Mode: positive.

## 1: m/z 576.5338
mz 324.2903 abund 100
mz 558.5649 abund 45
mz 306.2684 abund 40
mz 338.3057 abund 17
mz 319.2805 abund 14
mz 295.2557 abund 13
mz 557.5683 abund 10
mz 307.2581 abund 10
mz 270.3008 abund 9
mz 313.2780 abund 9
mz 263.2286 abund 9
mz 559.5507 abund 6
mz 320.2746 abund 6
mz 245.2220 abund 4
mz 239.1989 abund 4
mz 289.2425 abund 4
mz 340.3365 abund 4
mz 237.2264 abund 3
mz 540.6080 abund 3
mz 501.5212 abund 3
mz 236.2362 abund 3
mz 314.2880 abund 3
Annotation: Best ion formula, uncertain: C37H70NO3+. Observed at 1363 s.

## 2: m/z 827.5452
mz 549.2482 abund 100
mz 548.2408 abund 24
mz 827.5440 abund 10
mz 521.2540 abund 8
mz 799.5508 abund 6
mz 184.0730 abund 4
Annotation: Best ion formula, uncertain: C53H71N4O4+. Another ion of the same compound would help confirm this. Observed at 1420 s.
Assigned peaks: m/z 827.5440 C53H71N4O4+ precursor; m/z 799.5508 C52H71N4O3+ loss of CO; m/z 549.2482 C33H33N4O4+; m/z 548.2408 C33H32N4O4+•; m/z 521.2540 C32H33N4O3+

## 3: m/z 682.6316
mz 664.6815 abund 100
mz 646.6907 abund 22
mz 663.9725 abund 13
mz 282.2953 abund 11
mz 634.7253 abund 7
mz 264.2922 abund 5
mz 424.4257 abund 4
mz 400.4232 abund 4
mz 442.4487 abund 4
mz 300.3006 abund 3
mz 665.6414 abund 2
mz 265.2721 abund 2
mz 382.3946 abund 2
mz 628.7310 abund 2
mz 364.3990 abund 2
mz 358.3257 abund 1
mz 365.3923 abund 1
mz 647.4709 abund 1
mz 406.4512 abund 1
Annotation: Composition C42H84NO5+; not identified further. This scan alone may not settle the call. Some main peaks are unassigned, so the spectrum may be mixed. Observed at 1451 s.

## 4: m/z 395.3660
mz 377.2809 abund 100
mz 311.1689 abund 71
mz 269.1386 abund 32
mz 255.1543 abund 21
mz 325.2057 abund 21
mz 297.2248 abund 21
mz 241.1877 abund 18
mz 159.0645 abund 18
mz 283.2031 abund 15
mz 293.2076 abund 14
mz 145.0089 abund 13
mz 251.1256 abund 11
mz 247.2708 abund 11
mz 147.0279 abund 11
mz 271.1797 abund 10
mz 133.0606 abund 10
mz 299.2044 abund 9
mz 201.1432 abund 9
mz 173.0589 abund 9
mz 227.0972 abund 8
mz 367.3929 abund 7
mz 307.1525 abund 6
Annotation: Composition C29H47+; not identified further. This scan alone may not settle the call. Some main peaks are unassigned, so the spectrum may be mixed. Observed at 1457 s.

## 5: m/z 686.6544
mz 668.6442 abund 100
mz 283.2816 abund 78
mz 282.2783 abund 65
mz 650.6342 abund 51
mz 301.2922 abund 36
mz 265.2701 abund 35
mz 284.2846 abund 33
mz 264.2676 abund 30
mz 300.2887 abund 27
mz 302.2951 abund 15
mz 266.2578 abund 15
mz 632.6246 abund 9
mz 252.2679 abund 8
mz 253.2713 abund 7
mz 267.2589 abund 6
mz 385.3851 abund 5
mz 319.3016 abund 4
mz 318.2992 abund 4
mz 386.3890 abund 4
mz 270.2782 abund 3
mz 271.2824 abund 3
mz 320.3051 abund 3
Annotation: Composition C42H86NO5+; not identified further. The selected precursor is its M+2 isotope peak. Observed at 1484 s.

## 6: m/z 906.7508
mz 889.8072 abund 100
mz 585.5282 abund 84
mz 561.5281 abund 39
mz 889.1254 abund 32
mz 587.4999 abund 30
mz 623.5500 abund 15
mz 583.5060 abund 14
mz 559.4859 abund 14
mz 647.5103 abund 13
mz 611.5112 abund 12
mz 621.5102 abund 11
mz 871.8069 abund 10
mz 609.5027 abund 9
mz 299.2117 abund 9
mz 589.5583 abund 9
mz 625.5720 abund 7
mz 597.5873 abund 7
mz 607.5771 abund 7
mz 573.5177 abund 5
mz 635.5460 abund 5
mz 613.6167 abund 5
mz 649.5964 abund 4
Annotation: Best ion formula, uncertain: C58H100NO6+. Observed at 1614 s.

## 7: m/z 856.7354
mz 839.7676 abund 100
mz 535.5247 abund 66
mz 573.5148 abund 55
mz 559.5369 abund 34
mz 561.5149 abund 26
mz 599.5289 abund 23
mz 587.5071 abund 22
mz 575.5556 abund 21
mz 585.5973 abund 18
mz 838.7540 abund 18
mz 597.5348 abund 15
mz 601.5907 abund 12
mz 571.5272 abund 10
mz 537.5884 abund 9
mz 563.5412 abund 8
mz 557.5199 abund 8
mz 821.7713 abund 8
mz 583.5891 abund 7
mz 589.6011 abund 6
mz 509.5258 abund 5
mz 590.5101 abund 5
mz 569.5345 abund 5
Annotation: Best ion formula, uncertain: C54H98NO6+. Observed at 1622 s.

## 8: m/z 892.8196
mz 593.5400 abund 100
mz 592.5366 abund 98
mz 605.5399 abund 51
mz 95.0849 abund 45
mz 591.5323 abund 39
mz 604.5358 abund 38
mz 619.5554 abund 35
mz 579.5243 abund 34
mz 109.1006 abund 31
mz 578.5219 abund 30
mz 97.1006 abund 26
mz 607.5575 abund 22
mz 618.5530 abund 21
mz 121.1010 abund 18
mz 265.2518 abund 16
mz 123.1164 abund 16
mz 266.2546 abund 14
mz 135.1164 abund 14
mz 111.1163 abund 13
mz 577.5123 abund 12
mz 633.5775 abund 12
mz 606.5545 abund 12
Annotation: Small ions: 135.1164 C10H15+, 123.1164 C9H15+, 121.1010 C9H13+, 111.1163 C8H15+, 109.1006 C8H13+, 97.1006 C7H13+, 95.0849 C7H11+. Formula: undetermined. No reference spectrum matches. Observed at 1718 s.

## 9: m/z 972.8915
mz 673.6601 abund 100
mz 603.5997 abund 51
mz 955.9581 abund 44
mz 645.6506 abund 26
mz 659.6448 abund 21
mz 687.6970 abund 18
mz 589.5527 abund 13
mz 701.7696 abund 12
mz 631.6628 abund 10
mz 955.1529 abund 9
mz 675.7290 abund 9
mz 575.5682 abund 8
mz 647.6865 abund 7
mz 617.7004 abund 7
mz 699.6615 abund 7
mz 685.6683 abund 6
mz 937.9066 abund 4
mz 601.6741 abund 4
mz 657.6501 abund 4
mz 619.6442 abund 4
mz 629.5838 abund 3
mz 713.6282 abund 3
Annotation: Best ion formula, uncertain: C62H118NO6+. Observed at 1795 s.

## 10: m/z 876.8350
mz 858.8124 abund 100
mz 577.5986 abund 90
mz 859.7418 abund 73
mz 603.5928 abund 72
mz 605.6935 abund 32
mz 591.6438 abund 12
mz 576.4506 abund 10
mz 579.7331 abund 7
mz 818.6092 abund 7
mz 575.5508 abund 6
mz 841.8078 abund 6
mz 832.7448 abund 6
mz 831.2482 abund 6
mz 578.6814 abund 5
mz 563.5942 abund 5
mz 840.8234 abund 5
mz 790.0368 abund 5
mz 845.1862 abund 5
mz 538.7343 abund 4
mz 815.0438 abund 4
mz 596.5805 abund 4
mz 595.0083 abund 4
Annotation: C56H110NO5+; most likely C56H109NO5 as [M+H]+. No structure assigned. Observed at 1796 s.

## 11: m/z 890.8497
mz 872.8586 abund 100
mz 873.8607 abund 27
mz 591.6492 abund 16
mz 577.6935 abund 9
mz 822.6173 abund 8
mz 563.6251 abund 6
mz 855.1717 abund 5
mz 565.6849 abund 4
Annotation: Best ion formula, uncertain: C57H112NO5+. This scan alone may not settle the call. Observed at 1804 s.

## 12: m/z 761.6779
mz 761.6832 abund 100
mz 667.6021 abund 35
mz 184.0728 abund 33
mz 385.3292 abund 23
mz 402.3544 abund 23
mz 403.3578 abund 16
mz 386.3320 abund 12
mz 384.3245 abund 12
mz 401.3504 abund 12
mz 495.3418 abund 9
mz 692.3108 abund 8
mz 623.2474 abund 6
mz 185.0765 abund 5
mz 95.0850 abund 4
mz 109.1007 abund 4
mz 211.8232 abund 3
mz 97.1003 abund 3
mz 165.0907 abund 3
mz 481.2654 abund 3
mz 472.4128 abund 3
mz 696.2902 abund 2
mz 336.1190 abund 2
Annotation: Small ions: 109.1007 C8H13+, 97.1003 C7H13+, 95.0850 C7H11+. Formula: undetermined. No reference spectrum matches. Observed at 1983 s.

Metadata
Source given for the study: soil microbial community
Acquired on: LTQ Orbitrap Velos Pro
Preparation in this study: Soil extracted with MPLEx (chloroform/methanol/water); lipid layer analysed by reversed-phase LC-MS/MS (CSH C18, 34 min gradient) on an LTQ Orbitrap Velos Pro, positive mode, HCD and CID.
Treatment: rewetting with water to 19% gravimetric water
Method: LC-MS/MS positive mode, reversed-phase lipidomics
Material: arid grassland soil
Time: 20 min after wet-up
Data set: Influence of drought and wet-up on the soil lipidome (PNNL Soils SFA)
